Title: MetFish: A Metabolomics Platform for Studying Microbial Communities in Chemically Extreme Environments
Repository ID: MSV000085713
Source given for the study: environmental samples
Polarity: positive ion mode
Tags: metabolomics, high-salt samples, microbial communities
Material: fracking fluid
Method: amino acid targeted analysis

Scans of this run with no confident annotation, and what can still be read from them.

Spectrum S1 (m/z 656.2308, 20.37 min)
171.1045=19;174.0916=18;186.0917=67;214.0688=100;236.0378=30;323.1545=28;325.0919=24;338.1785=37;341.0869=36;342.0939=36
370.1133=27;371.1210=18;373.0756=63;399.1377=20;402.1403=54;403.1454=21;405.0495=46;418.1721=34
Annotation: Not annotated.

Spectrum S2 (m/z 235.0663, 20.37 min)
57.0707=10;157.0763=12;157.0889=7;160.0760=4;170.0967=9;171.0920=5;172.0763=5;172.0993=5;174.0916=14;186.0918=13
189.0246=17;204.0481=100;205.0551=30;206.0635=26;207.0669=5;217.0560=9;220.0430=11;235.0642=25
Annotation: Neutral losses: C2H6O to 189.0246. Fragments with one fitting formula: 157.0763 C10H9N2+, 57.0707 C4H9+.

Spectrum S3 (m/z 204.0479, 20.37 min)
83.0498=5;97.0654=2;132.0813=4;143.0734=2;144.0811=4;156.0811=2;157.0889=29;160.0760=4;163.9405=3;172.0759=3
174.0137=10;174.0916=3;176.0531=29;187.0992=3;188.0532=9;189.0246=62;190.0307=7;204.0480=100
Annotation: Ion formula probably C11H10NOS+. Estimated probability 0.55.
Peak formulas, by exact mass: m/z 204.0480 precursor; m/z 189.0246 C10H7NOS+•; m/z 176.0531 C10H10NS+ loss of CO; m/z 174.0137 C10H6OS+•; m/z 172.0759 C11H10NO+ loss of S; m/z 160.0760 C10H10NO+ loss of CS; m/z 144.0811 C10H10N+ loss of COS; m/z 132.0813 C9H10N+ loss of C2OS; m/z 83.0498 C5H7O+
